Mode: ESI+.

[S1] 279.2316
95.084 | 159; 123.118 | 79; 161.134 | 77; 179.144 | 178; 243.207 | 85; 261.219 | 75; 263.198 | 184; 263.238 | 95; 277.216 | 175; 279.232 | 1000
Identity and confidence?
The ion is C18H31O2+. Elutes at 5.7 min.

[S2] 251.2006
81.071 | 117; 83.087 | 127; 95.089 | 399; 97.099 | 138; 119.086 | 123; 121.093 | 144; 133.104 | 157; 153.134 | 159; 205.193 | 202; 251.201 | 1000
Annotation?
Tentative composition C16H27O2+. This scan alone may not settle the call. Elutes at 5.9 min.

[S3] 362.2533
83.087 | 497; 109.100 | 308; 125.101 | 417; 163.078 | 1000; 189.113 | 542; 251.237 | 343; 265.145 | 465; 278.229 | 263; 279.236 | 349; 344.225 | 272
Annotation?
Small ions: 83.087 C6H11+. Elutes at 5.6 min.

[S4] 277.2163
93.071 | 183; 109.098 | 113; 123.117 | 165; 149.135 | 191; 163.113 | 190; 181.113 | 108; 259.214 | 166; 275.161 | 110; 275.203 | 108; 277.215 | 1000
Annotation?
Tentative composition C18H29O2+. Elutes at 5.7 min.

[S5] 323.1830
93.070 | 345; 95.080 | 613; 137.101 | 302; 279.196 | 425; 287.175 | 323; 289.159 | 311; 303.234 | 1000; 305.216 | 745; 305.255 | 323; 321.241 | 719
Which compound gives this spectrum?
Losses from the precursor: CO2 to 279.196. Elutes at 5.6 min.

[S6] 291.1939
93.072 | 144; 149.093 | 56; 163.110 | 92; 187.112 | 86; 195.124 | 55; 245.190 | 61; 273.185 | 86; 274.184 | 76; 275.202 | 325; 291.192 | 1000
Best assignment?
Tentative composition C18H27O3+. Elutes at 5.8 min.

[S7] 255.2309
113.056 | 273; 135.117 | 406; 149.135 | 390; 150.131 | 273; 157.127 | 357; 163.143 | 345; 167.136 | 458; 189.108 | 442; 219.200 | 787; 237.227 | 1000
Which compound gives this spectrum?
Unknown. Elutes at 5.8 min.

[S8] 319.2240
301.072 | 8; 301.213 | 158 [C20H29O2+]; 302.222 | 29; 317.188 | 10; 317.209 | 9; 319.223 | 1000 [C20H31O3+ (precursor)]
Which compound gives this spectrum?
Ion C20H31O3+, likely [M+H]+ of C20H30O3; structure open. This scan alone may not settle the call. Confidence 0.73. Elutes at 5.9 min.

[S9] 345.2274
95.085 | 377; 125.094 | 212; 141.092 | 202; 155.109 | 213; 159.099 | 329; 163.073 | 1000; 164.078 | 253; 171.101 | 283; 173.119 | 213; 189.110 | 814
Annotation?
Tentative composition C18H33O6+. This scan alone may not settle the call. Some main peaks are unassigned, so the spectrum may be mixed. Elutes at 5.6 min.

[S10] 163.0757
105.035 | 384 [C7H5O+]; 105.068 | 48; 107.086 | 62 [C8H11+]; 163.077 | 1000 [C10H11O2+ (precursor)]
Best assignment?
Tentative composition C10H11O2+. May be an in-source fragment. Confidence 0.81. Elutes at 5.8 min.

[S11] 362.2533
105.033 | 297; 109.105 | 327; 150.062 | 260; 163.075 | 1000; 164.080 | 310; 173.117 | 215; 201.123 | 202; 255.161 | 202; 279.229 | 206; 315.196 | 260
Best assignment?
Tentative composition C18H36NO6+. The call may need more than this one scan. Elutes at 5.5 min.

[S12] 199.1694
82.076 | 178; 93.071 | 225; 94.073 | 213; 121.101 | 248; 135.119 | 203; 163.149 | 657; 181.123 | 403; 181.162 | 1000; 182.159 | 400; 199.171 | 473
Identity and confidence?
The ion is C12H23O2+. Elutes at 5.8 min.

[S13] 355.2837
109.100 | 181 [C8H13+]; 123.112 | 173; 165.163 | 205 [C12H21+]; 175.149 | 326 [C13H19+]; 245.226 | 1000 [C18H29+]; 251.123 | 199; 263.237 | 848 [C18H31O+]; 264.243 | 219; 337.272 | 279 [C21H37O3+]; 355.288 | 186 [C21H39O4+ (precursor)]
Annotation?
Tentatively the lipid MG 18:2 (C21H38O4, [M+H]+). Confidence 0.67. Elutes at 5.8 min.

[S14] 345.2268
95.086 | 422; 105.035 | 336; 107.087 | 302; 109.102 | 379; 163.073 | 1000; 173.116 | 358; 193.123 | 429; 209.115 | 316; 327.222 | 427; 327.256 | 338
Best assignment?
Tentative composition C18H33O6+. This scan alone may not settle the call. Some main peaks are unassigned, so the spectrum may be mixed. Elutes at 5.5 min.

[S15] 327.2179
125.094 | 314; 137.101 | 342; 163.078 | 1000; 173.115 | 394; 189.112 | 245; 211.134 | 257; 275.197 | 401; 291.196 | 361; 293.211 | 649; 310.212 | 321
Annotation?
Tentative composition C18H31O5+. This scan alone may not settle the call. Some main peaks are unassigned, so the spectrum may be mixed. Elutes at 5.7 min.

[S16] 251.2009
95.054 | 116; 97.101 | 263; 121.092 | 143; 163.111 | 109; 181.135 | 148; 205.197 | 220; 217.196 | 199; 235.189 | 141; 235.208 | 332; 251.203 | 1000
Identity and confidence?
Tentative composition C16H27O2+. Elutes at 5.8 min.

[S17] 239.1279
105.034 | 208 [C7H5O+]; 117.086 | 60; 135.101 | 53 [C6H15O3+]; 163.075 | 1000 [C10H11O2+]; 164.081 | 79; 193.121 | 77 [C12H17O2+]; 221.103 | 58; 221.150 | 56; 221.195 | 56; 239.127 | 175 [C13H19O4+ (precursor)]
Annotation?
Ion C13H19O4+, likely [M+H]+ of C13H18O4; structure open. Likely class: Benzene and substituted derivatives. This scan alone may not settle the call. Confidence 0.93. Elutes at 5.5 min.
Structure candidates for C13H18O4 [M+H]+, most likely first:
  1-(2-hydroxypropoxy)propan-2-yl benzoate, CC(O)COCC(C)OC(=O)c1ccccc1 17%
  1-(1-hydroxypropan-2-yloxy)propan-2-yl benzoate, CC(CO)OCC(C)OC(=O)c1ccccc1 8%
  2-(2-hydroxypropoxy)propyl benzoate, CC(O)COC(C)COC(=O)c1ccccc1 8%
  3-(3-hydroxypropoxy)propyl benzoate, O=C(OCCCOCCCO)c1ccccc1 5%
  2-(1-hydroxypropan-2-yloxy)propyl benzoate, CC(CO)OC(C)COC(=O)c1ccccc1 4%
  not listed 58%

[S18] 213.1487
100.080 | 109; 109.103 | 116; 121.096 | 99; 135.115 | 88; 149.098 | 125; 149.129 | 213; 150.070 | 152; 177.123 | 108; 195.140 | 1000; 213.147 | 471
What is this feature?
The ion is C12H21O3+. This scan alone may not settle the call. Elutes at 6.0 min.

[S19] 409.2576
105.035 | 95; 265.142 | 1000 [C15H21O4+]; 266.145 | 174; 279.158 | 480 [C16H23O4+]; 294.206 | 91; 393.254 | 92; 407.201 | 132; 407.243 | 234; 407.286 | 76; 409.255 | 593 [C23H37O6+ (precursor)]
What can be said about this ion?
Tentative composition C23H37O6+. Another ion of the same compound would help confirm this. Confidence 0.63. Elutes at 5.6 min.

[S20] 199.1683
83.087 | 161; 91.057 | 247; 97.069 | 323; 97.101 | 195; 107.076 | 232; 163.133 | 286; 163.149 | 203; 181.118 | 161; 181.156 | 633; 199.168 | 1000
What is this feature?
Ion C12H23O2+, likely [M+H]+ of C12H22O2; structure open. Elutes at 5.9 min.

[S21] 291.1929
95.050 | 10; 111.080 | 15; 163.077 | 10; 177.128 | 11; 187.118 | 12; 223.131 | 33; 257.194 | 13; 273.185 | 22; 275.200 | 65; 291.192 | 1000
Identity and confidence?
Tentative composition C18H27O3+. This scan alone may not settle the call. Elutes at 5.9 min.

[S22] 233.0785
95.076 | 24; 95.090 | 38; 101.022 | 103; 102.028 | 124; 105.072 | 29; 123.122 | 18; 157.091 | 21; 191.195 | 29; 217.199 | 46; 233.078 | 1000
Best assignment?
Tentative composition C11H14NaO4+. Another ion of the same compound would help confirm this. Elutes at 5.6 min.

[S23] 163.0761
105.034 | 586 [C7H5O+]; 106.035 | 133; 107.035 | 144; 121.101 | 142; 163.074 | 1000 [C10H11O2+ (precursor)]
What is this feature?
Ion C10H11O2+, likely [M+H]+ of C10H10O2; structure open. Confidence 0.82. Elutes at 5.6 min.
Structure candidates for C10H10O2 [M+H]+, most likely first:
  Allyl benzoate, C=CCOC(=O)c1ccccc1 8%
  Benzoylacetone, CC(=O)CC(=O)c1ccccc1 8%
  1-(7-methoxycyclohepta-1,3,4,6-tetraen-1-yl)ethanone, COC1=CC=C=CC=C1C(C)=O 7%
  1-hexa-1,3,5-triynoxybutan-2-ol, C#CC#CC#COCC(O)CC 4%
  not listed 73%

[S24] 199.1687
95.090 | 110; 107.086 | 178 [C8H11+]; 109.102 | 115 [C8H13+]; 121.099 | 151; 129.094 | 141; 135.115 | 192; 163.149 | 890 [C12H19+]; 181.158 | 1000 [C12H21O+]; 182.160 | 132; 199.172 | 416
Identity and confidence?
Tentatively gamma-Dodecalactone, CCCCCCCCC1CCC(=O)O1 or a related isomer (C12H22O2, [M+H]+). This scan alone may not settle the call. Confidence 0.68. Elutes at 5.8 min.
Structure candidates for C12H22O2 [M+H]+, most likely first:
  5-Dodecanolide, CCCCCCCC1CCCC(=O)O1 30%
  gamma-Dodecalactone, CCCCCCCCC1CCC(=O)O1 8%
  7-Hexyloxepan-2-one, CCCCCCC1CCCCC(=O)O1 8%
  not listed 54%

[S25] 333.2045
95.086 | 67 [C7H11+]; 105.036 | 75; 149.027 | 75; 149.060 | 1000 [C9H9O2+]; 150.064 | 193; 165.056 | 302 [C9H9O3+]; 166.057 | 150; 243.212 | 69 [C18H27+]; 331.203 | 96; 333.207 | 506 [C20H29O4+ (precursor)]
Identity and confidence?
Tentative composition C20H29O4+. Confidence 0.62. Elutes at 5.6 min.

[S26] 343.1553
105.034 | 277 [C7H5O+]; 163.076 | 1000 [C10H11O2+]; 164.080 | 143; 172.107 | 72; 185.119 | 66 [C10H17O3+]; 189.111 | 67 [C9H17O4+]; 201.154 | 70; 289.113 | 119; 324.237 | 104; 324.250 | 104
Identity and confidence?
[M+H]+ of C20H22O5; probably Di(propylene glycol) dibenzoate, CC(COCC(C)OC(=O)c1ccccc1)OC(=O)c1ccccc1 or a near isomer. Confidence 0.74. Elutes at 5.8 min.
Structure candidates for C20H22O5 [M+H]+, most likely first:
  Di(propylene glycol) dibenzoate, CC(COCC(C)OC(=O)c1ccccc1)OC(=O)c1ccccc1 43%
  2-(2-benzoyloxypropoxy)propyl benzoate, CC(COC(=O)c1ccccc1)OCC(C)OC(=O)c1ccccc1 5%
  3-(3-benzoyloxypropoxy)propyl benzoate, O=C(OCCCOCCCOC(=O)c1ccccc1)c1ccccc1 4%
  not listed 48%

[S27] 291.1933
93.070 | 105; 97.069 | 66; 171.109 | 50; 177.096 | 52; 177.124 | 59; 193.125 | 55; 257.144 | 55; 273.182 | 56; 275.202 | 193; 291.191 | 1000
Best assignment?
Losses from the precursor: H2O to 273.182. Small ions: 93.070 C7H9+. Elutes at 5.8 min.

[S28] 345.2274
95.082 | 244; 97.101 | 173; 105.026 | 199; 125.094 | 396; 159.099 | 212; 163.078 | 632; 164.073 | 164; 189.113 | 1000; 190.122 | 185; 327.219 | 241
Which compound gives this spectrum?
Tentative composition C18H33O6+. This scan alone may not settle the call. Some main peaks are unassigned, so the spectrum may be mixed. Elutes at 5.6 min.

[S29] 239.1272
84.091 | 102; 105.032 | 281 [C7H5O+]; 106.036 | 118; 121.098 | 99; 163.075 | 1000 [C10H11O2+]; 163.149 | 269; 164.082 | 136; 171.072 | 101; 181.160 | 347; 199.160 | 257
What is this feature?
Ion C13H19O4+, likely [M+H]+ of C13H18O4; structure open. This scan alone may not settle the call. Confidence 0.93. Elutes at 5.8 min.
Structure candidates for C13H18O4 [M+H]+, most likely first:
  1-(2-hydroxypropoxy)propan-2-yl benzoate, CC(O)COCC(C)OC(=O)c1ccccc1 30%
  3-(3-hydroxypropoxy)propyl benzoate, O=C(OCCCOCCCO)c1ccccc1 11%
  2-(2-hydroxypropoxy)propyl benzoate, CC(O)COC(C)COC(=O)c1ccccc1 5%
  1-(1-hydroxypropan-2-yloxy)propan-2-yl benzoate, CC(CO)OCC(C)OC(=O)c1ccccc1 5%
  2-(1-hydroxypropan-2-yloxy)propyl benzoate, CC(CO)OC(C)COC(=O)c1ccccc1 3%
  not listed 46%

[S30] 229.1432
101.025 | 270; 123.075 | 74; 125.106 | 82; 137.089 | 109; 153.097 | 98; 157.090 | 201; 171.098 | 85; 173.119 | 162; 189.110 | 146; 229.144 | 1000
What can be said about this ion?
Tentative composition C12H21O4+. Another ion of the same compound would help confirm this. Elutes at 5.7 min.

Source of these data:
Species: Homo sapiens
Acquired on: maXis
Study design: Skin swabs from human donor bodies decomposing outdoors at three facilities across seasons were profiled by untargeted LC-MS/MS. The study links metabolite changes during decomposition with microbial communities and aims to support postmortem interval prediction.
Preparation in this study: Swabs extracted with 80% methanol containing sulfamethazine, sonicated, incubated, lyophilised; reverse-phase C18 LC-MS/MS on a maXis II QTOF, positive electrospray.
Extract: 80% methanol
Clinical group: deceased
Method: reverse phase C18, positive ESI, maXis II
Material: skin swab
Treatment: decomposition of donor body outdoors
Project: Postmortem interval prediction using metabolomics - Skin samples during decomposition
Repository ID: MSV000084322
